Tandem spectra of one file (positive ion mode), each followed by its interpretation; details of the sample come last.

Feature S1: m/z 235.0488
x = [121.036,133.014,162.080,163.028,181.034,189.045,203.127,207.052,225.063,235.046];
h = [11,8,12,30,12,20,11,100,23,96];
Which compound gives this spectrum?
Likely metal adduct ion. This scan alone may not settle the call. RT 31 s.

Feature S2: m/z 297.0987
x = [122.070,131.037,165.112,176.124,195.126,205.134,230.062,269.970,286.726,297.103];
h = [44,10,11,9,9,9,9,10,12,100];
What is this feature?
No confident formula. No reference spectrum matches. RT 35 s.

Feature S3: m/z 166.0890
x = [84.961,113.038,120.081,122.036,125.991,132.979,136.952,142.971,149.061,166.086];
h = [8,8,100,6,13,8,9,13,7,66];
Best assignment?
Composition C9H12NO2+; not identified further. RT 35 s.
Structure candidates, most likely first: Cinnamic acid, O=C(O)C=Cc1ccccc1 as [M+NH4]+: 0.23; Phenylalanine, NC(Cc1ccccc1)C(=O)O as [M+H]+: 0.04; none of these: 0.73
Peak assignments: m/z 113.038 C9H5+ (loss of 2 H2O + NH3); m/z 120.081 C8H10N+ (loss of CH2O2); m/z 166.086 precursor

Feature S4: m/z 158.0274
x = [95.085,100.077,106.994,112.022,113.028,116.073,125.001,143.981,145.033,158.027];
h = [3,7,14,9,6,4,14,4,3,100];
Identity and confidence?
Neutral losses: CH2O2 to 112.022. No confident formula. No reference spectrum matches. RT 45 s.

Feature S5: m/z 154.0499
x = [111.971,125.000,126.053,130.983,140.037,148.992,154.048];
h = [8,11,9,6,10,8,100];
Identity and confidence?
Best ion formula, uncertain: C7H8NO3+. RT 45 s.

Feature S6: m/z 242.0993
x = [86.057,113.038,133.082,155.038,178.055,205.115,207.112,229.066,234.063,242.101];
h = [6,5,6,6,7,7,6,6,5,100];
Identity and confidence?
Composition C9H17NNaO5+; not identified further. This ion alone may not settle the call. RT 51 s.

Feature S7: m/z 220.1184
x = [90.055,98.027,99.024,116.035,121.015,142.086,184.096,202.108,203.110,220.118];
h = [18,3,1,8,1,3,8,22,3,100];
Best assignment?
Composition C9H18NO5+; not identified further. Class: Organooxygen compounds. This scan alone may not settle the call. RT 53 s.
Peak assignments: m/z 90.055 C3H8NO2+; m/z 116.035 C4H6NO3+; m/z 142.086 C7H12NO2+ (loss of C2H6O3); m/z 184.096 C9H14NO3+ (loss of 2 H2O); m/z 220.118 precursor

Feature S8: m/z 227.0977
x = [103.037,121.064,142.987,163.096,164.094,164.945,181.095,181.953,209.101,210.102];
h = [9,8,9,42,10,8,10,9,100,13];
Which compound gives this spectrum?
No confident formula. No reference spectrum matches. RT 53 s.

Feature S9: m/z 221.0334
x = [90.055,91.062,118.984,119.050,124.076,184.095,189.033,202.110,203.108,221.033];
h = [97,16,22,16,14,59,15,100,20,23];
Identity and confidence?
Small ions: 90.055 C3H8NO2+. No confident formula. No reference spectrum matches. RT 58 s.

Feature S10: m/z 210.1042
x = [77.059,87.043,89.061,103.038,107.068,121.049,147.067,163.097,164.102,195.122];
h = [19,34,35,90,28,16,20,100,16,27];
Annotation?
No confident formula. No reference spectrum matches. RT 58 s.

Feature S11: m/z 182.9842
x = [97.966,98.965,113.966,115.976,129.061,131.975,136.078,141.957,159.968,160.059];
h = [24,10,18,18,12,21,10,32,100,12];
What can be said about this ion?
Likely inorganic or metal-containing ion. RT 74 s.

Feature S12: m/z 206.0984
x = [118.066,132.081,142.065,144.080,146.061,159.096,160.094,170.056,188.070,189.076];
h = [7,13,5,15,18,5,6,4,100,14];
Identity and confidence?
Small ions: 144.080 C10H10N+, 132.081 C9H10N+. No confident formula. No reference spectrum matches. RT 90 s.

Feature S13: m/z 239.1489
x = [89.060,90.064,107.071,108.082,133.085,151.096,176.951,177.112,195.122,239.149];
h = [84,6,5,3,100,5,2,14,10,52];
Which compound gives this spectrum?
Composition C10H23O6+; not identified further. This scan alone may not settle the call. RT 104 s.

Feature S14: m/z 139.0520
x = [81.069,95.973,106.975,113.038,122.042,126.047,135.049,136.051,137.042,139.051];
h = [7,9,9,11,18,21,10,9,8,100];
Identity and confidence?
Small ions: 113.038 C9H5+. No confident formula. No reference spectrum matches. RT 105 s.

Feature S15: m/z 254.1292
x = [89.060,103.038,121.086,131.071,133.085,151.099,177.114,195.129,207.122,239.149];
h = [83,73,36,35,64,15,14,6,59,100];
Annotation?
No confident formula. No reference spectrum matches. RT 108 s.

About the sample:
Source: Homo sapiens
Mass spectrometer: maXis impact HD
Method: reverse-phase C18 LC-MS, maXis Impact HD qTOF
Extract: 90% ethanol-water
Material: stool (fecal swab)
Project: American Gut Phase 1 - Metabolomics
